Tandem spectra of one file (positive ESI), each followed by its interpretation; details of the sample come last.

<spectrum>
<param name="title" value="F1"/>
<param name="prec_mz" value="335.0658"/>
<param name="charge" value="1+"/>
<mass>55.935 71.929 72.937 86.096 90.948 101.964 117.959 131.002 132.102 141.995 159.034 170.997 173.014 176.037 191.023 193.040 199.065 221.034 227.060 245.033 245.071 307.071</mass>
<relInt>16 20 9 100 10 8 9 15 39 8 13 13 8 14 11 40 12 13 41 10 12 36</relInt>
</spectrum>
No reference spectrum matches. Formula: undetermined. Losses from the precursor: CO to 307.071, C6H8O6 to 159.034. Low-mass fragments fit 132.102 C6H14NO2+, 86.096 C5H12N+. RT = 65 s

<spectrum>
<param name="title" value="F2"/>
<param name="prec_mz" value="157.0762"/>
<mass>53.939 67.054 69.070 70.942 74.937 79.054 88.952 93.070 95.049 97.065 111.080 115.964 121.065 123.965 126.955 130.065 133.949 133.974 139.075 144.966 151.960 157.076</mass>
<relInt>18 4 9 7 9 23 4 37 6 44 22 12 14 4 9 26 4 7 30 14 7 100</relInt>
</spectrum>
Tentative composition C10H9N2+. May be an in-source fragment. RT = 167 s

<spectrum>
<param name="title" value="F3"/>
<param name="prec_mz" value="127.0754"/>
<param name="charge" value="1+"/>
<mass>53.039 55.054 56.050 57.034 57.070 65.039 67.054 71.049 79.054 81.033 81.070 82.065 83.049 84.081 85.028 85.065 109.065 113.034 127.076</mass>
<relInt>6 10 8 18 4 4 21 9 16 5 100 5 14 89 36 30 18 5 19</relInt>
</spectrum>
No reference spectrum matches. Formula: undetermined. Losses from the precursor: C2H2O to 85.065, C3H6 to 85.028, CH2O2 to 81.070, C2H4O2 to 67.054. Low-mass fragments fit 109.065 C7H9O+, 85.065 C5H9O+, 85.028 C4H5O2+, 83.049 C5H7O+, 82.065 C5H8N+, 81.070 C6H9+, 79.054 C6H7+, 71.049 C4H7O+, 67.054 C5H7+, 57.034 C3H5O+, 56.050 C3H6N+, 55.054 C4H7+, 53.039 C4H5+. RT = 200 s

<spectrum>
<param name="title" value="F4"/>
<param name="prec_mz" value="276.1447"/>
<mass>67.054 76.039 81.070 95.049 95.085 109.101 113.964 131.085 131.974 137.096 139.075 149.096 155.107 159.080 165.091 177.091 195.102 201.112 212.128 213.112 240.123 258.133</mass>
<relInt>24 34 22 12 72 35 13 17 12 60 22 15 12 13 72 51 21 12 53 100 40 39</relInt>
<label>"C5H7+" "C2H6NO2+" "C6H9+ (C6H13NO6 lost)" "C6H7O+ (C6H15NO5 lost)" "C7H11+ (C5H11NO6 lost)" "C8H13+ (C4H9NO6 lost)" "" "C10H11+ (C2H11NO6 lost)" "" "C9H13O+ (C3H9NO5 lost)" "C8H11O2+ (C4H11NO4 lost)" "C10H13O+ (C2H9NO5 lost)" "C9H15O2+ (C3H7NO4 lost)" "C11H11O+ (CH11NO5 lost)" "C10H13O2+ (C2H9NO4 lost)" "C11H13O2+ (CH9NO4 lost)" "C11H15O3+ (CH7NO3 lost)" "C10H17O4+ (C2H5NO2 lost)" "C11H18NO3+ (CH2O2 + H2O lost)" "C11H17O4+ (CH5NO2 lost)" "C12H18NO4+ (2 H2O lost)" "C12H20NO5+ (H2O lost)"</label>
</spectrum>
Tentative composition C12H22NO6+. RT = 216 s

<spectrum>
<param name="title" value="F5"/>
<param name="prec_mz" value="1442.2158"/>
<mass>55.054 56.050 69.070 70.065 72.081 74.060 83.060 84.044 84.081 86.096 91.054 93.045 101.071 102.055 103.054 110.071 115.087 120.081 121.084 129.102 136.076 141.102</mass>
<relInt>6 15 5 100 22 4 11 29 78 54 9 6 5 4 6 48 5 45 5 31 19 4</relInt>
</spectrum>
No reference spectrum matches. Formula: undetermined. Low-mass fragments fit 136.076 C8H10NO+, 129.102 C6H13N2O+, 120.081 C8H10N+, 115.087 C5H11N2O+, 110.071 C5H8N3+, 103.054 C8H7+, 93.045 C5H5N2+, 91.054 C7H7+, 86.096 C5H12N+, 84.081 C5H10N+, 84.044 C4H6NO+, 83.060 C4H7N2+, 72.081 C4H10N+, 70.065 C4H8N+, 69.070 C5H9+, 56.050 C3H6N+, 55.054 C4H7+. RT = 284 s

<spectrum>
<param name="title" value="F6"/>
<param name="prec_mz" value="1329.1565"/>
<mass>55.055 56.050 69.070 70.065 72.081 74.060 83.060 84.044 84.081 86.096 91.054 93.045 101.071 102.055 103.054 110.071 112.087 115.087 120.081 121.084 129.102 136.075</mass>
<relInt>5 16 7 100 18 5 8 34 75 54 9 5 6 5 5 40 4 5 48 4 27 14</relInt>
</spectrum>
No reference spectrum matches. Formula: undetermined. Low-mass fragments fit 136.075 C8H10NO+, 129.102 C6H13N2O+, 120.081 C8H10N+, 115.087 C5H11N2O+, 110.071 C5H8N3+, 101.071 C4H9N2O+, 93.045 C5H5N2+, 91.054 C7H7+, 86.096 C5H12N+, 84.081 C5H10N+, 84.044 C4H6NO+, 83.060 C4H7N2+, 72.081 C4H10N+, 70.065 C4H8N+, 69.070 C5H9+, 56.050 C3H6N+, 55.055 C4H7+. RT = 285 s

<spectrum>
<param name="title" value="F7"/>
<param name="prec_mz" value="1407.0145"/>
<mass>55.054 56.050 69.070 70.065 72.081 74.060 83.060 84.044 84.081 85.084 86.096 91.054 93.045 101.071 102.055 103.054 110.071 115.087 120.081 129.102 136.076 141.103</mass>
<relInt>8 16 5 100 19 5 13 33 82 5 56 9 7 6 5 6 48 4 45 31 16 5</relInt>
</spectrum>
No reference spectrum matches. Formula: undetermined. Low-mass fragments fit 136.076 C8H10NO+, 129.102 C6H13N2O+, 120.081 C8H10N+, 110.071 C5H8N3+, 103.054 C8H7+, 102.055 C4H8NO2+, 101.071 C4H9N2O+, 93.045 C5H5N2+, 91.054 C7H7+, 86.096 C5H12N+, 84.081 C5H10N+, 84.044 C4H6NO+, 83.060 C4H7N2+, 72.081 C4H10N+, 70.065 C4H8N+, 69.070 C5H9+, 56.050 C3H6N+, 55.054 C4H7+. RT = 285 s

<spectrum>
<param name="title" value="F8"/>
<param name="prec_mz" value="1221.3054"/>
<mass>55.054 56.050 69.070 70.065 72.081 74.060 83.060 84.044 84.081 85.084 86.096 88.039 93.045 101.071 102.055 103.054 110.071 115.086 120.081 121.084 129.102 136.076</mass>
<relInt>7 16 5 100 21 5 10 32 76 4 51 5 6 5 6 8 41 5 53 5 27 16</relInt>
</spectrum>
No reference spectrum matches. Formula: undetermined. Low-mass fragments fit 136.076 C8H10NO+, 129.102 C6H13N2O+, 120.081 C8H10N+, 110.071 C5H8N3+, 103.054 C8H7+, 102.055 C4H8NO2+, 93.045 C5H5N2+, 86.096 C5H12N+, 84.081 C5H10N+, 84.044 C4H6NO+, 83.060 C4H7N2+, 74.060 C3H8NO+, 72.081 C4H10N+, 70.065 C4H8N+, 69.070 C5H9+, 56.050 C3H6N+, 55.054 C4H7+. RT = 287 s

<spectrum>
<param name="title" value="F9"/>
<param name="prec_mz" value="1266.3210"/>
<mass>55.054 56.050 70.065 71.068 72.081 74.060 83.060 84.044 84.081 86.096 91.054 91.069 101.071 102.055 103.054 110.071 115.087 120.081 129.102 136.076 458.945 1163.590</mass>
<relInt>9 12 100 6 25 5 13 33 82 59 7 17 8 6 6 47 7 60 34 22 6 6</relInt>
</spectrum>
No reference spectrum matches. Formula: undetermined. Low-mass fragments fit 136.076 C8H10NO+, 129.102 C6H13N2O+, 120.081 C8H10N+, 115.087 C5H11N2O+, 110.071 C5H8N3+, 103.054 C8H7+, 102.055 C4H8NO2+, 101.071 C4H9N2O+, 91.054 C7H7+, 86.096 C5H12N+, 84.081 C5H10N+, 84.044 C4H6NO+, 83.060 C4H7N2+, 74.060 C3H8NO+, 72.081 C4H10N+, 70.065 C4H8N+, 56.050 C3H6N+, 55.054 C4H7+. RT = 287 s

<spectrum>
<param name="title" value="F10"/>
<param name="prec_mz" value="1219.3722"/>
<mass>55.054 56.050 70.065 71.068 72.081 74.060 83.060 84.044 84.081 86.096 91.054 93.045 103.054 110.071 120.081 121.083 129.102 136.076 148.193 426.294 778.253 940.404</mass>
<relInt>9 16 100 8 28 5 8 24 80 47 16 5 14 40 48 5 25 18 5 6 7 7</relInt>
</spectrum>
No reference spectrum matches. Formula: undetermined. Low-mass fragments fit 136.076 C8H10NO+, 129.102 C6H13N2O+, 120.081 C8H10N+, 110.071 C5H8N3+, 103.054 C8H7+, 93.045 C5H5N2+, 91.054 C7H7+, 86.096 C5H12N+, 84.081 C5H10N+, 84.044 C4H6NO+, 83.060 C4H7N2+, 74.060 C3H8NO+, 72.081 C4H10N+, 70.065 C4H8N+, 56.050 C3H6N+, 55.054 C4H7+. RT = 288 s

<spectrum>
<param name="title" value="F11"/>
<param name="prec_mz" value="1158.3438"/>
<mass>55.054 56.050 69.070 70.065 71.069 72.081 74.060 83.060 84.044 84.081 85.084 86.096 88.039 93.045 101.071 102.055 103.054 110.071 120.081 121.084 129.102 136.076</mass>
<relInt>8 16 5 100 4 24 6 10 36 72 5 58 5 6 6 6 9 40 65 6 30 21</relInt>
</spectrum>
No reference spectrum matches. Formula: undetermined. Low-mass fragments fit 136.076 C8H10NO+, 129.102 C6H13N2O+, 120.081 C8H10N+, 110.071 C5H8N3+, 103.054 C8H7+, 102.055 C4H8NO2+, 101.071 C4H9N2O+, 93.045 C5H5N2+, 86.096 C5H12N+, 84.081 C5H10N+, 84.044 C4H6NO+, 83.060 C4H7N2+, 74.060 C3H8NO+, 72.081 C4H10N+, 70.065 C4H8N+, 69.070 C5H9+, 56.050 C3H6N+, 55.054 C4H7+. RT = 289 s

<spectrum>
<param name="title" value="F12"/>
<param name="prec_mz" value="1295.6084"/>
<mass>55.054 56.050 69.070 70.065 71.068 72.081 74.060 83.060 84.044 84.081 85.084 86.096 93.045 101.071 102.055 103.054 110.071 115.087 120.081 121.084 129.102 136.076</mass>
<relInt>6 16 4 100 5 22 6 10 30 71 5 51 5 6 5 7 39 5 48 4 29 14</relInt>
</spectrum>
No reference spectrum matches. Formula: undetermined. Low-mass fragments fit 136.076 C8H10NO+, 129.102 C6H13N2O+, 120.081 C8H10N+, 110.071 C5H8N3+, 103.054 C8H7+, 101.071 C4H9N2O+, 93.045 C5H5N2+, 86.096 C5H12N+, 84.081 C5H10N+, 84.044 C4H6NO+, 83.060 C4H7N2+, 74.060 C3H8NO+, 72.081 C4H10N+, 70.065 C4H8N+, 56.050 C3H6N+, 55.054 C4H7+. RT = 295 s

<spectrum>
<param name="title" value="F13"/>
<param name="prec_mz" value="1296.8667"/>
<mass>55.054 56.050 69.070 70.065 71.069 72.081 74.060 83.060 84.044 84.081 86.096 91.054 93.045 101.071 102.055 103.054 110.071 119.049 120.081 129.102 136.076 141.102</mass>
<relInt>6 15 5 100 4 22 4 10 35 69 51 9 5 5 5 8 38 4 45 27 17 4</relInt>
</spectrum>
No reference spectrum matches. Formula: undetermined. Low-mass fragments fit 136.076 C8H10NO+, 129.102 C6H13N2O+, 120.081 C8H10N+, 110.071 C5H8N3+, 103.054 C8H7+, 102.055 C4H8NO2+, 101.071 C4H9N2O+, 91.054 C7H7+, 86.096 C5H12N+, 84.081 C5H10N+, 84.044 C4H6NO+, 83.060 C4H7N2+, 72.081 C4H10N+, 70.065 C4H8N+, 69.070 C5H9+, 56.050 C3H6N+, 55.054 C4H7+. RT = 300 s

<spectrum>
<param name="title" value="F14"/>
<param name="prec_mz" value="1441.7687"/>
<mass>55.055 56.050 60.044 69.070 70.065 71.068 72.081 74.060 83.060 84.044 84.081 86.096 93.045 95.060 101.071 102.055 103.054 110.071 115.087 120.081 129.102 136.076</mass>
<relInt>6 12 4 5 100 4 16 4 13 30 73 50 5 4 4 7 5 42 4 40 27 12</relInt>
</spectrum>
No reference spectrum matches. Formula: undetermined. Low-mass fragments fit 136.076 C8H10NO+, 129.102 C6H13N2O+, 120.081 C8H10N+, 110.071 C5H8N3+, 103.054 C8H7+, 102.055 C4H8NO2+, 93.045 C5H5N2+, 86.096 C5H12N+, 84.081 C5H10N+, 84.044 C4H6NO+, 83.060 C4H7N2+, 72.081 C4H10N+, 70.065 C4H8N+, 69.070 C5H9+, 56.050 C3H6N+, 55.055 C4H7+. RT = 302 s

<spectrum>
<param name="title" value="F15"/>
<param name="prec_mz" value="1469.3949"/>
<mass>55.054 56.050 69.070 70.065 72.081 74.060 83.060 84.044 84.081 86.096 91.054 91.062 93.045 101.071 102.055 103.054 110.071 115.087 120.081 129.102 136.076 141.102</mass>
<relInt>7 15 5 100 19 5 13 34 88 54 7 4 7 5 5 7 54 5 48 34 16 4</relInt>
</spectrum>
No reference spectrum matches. Formula: undetermined. Low-mass fragments fit 136.076 C8H10NO+, 129.102 C6H13N2O+, 120.081 C8H10N+, 115.087 C5H11N2O+, 110.071 C5H8N3+, 103.054 C8H7+, 102.055 C4H8NO2+, 101.071 C4H9N2O+, 93.045 C5H5N2+, 91.054 C7H7+, 86.096 C5H12N+, 84.081 C5H10N+, 84.044 C4H6NO+, 83.060 C4H7N2+, 74.060 C3H8NO+, 72.081 C4H10N+, 70.065 C4H8N+, 56.050 C3H6N+, 55.054 C4H7+. RT = 305 s

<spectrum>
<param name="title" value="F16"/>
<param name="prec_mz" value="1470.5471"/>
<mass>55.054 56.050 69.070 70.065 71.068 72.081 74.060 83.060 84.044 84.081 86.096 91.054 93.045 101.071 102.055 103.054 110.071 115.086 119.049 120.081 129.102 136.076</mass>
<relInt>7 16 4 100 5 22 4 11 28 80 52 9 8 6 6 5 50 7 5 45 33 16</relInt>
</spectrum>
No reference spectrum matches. Formula: undetermined. Low-mass fragments fit 136.076 C8H10NO+, 129.102 C6H13N2O+, 120.081 C8H10N+, 115.086 C5H11N2O+, 110.071 C5H8N3+, 103.054 C8H7+, 102.055 C4H8NO2+, 101.071 C4H9N2O+, 93.045 C5H5N2+, 91.054 C7H7+, 86.096 C5H12N+, 84.081 C5H10N+, 84.044 C4H6NO+, 83.060 C4H7N2+, 72.081 C4H10N+, 70.065 C4H8N+, 56.050 C3H6N+, 55.054 C4H7+. RT = 306 s

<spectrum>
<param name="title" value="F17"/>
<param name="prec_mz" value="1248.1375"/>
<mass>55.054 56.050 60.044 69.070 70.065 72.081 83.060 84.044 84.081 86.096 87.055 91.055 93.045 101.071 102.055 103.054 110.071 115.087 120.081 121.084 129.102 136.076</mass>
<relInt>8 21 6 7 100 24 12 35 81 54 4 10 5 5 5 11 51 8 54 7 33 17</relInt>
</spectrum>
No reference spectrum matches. Formula: undetermined. Low-mass fragments fit 136.076 C8H10NO+, 129.102 C6H13N2O+, 120.081 C8H10N+, 115.087 C5H11N2O+, 110.071 C5H8N3+, 103.054 C8H7+, 102.055 C4H8NO2+, 101.071 C4H9N2O+, 91.055 C7H7+, 86.096 C5H12N+, 84.081 C5H10N+, 84.044 C4H6NO+, 83.060 C4H7N2+, 72.081 C4H10N+, 70.065 C4H8N+, 69.070 C5H9+, 60.044 C2H6NO+, 56.050 C3H6N+, 55.054 C4H7+. RT = 308 s

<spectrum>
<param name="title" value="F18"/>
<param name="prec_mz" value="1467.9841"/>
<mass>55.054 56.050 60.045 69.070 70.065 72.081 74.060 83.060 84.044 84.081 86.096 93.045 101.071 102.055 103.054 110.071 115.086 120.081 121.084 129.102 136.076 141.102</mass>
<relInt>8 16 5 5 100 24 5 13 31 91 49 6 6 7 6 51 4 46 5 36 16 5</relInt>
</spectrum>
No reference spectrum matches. Formula: undetermined. Low-mass fragments fit 141.102 C7H13N2O+, 136.076 C8H10NO+, 129.102 C6H13N2O+, 120.081 C8H10N+, 110.071 C5H8N3+, 103.054 C8H7+, 102.055 C4H8NO2+, 101.071 C4H9N2O+, 93.045 C5H5N2+, 86.096 C5H12N+, 84.081 C5H10N+, 84.044 C4H6NO+, 83.060 C4H7N2+, 74.060 C3H8NO+, 72.081 C4H10N+, 70.065 C4H8N+, 56.050 C3H6N+, 55.054 C4H7+. RT = 316 s

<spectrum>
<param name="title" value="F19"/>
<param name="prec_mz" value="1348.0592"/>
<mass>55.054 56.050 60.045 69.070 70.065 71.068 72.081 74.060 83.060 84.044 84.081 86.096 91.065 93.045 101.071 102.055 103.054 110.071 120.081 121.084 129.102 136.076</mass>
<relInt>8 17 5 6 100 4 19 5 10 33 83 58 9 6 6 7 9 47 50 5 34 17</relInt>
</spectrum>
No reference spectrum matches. Formula: undetermined. Low-mass fragments fit 136.076 C8H10NO+, 129.102 C6H13N2O+, 120.081 C8H10N+, 110.071 C5H8N3+, 103.054 C8H7+, 102.055 C4H8NO2+, 101.071 C4H9N2O+, 93.045 C5H5N2+, 86.096 C5H12N+, 84.081 C5H10N+, 84.044 C4H6NO+, 83.060 C4H7N2+, 72.081 C4H10N+, 70.065 C4H8N+, 69.070 C5H9+, 56.050 C3H6N+, 55.054 C4H7+. RT = 319 s

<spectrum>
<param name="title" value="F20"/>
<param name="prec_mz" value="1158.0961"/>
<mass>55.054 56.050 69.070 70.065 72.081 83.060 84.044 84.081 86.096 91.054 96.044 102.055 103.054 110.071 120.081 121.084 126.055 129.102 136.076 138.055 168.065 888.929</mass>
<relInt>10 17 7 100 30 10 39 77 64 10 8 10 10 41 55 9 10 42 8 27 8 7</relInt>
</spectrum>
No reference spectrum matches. Formula: undetermined. Low-mass fragments fit 168.065 C8H10NO3+, 138.055 C7H8NO2+, 136.076 C8H10NO+, 129.102 C6H13N2O+, 126.055 C6H8NO2+, 120.081 C8H10N+, 110.071 C5H8N3+, 103.054 C8H7+, 102.055 C4H8NO2+, 96.044 C5H6NO+, 91.054 C7H7+, 86.096 C5H12N+, 84.081 C5H10N+, 84.044 C4H6NO+, 83.060 C4H7N2+, 72.081 C4H10N+, 70.065 C4H8N+, 69.070 C5H9+, 56.050 C3H6N+, 55.054 C4H7+. RT = 323 s

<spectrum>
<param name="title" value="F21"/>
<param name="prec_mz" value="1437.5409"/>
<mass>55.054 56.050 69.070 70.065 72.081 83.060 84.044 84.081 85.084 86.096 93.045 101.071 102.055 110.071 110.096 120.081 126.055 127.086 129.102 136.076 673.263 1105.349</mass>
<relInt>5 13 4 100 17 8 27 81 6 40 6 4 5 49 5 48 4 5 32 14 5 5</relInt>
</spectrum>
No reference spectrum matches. Formula: undetermined. Low-mass fragments fit 136.076 C8H10NO+, 129.102 C6H13N2O+, 127.086 C6H11N2O+, 120.081 C8H10N+, 110.071 C5H8N3+, 102.055 C4H8NO2+, 93.045 C5H5N2+, 86.096 C5H12N+, 84.081 C5H10N+, 84.044 C4H6NO+, 83.060 C4H7N2+, 72.081 C4H10N+, 70.065 C4H8N+, 56.050 C3H6N+. RT = 328 s

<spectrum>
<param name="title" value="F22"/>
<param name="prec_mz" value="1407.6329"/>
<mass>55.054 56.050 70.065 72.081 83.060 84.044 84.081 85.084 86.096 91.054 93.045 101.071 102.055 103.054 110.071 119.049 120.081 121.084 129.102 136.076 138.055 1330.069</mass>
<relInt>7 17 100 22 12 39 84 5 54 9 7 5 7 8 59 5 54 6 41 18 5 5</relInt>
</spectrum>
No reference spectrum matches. Formula: undetermined. Low-mass fragments fit 136.076 C8H10NO+, 129.102 C6H13N2O+, 120.081 C8H10N+, 110.071 C5H8N3+, 103.054 C8H7+, 102.055 C4H8NO2+, 93.045 C5H5N2+, 91.054 C7H7+, 86.096 C5H12N+, 84.081 C5H10N+, 84.044 C4H6NO+, 83.060 C4H7N2+, 72.081 C4H10N+, 70.065 C4H8N+, 56.050 C3H6N+, 55.054 C4H7+. RT = 329 s

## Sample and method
Species: Mus musculus
Instrument: Q Exactive
Preparation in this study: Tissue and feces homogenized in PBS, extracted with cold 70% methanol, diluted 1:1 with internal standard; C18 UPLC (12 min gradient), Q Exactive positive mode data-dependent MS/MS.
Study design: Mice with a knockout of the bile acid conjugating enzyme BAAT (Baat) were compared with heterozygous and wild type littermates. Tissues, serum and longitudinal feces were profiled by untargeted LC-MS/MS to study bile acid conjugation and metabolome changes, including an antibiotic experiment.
Material: blood serum
Genotype: Baat knockout
Extract: 70% methanol
Data set: BAAT knockout mouse metabolome
MassIVE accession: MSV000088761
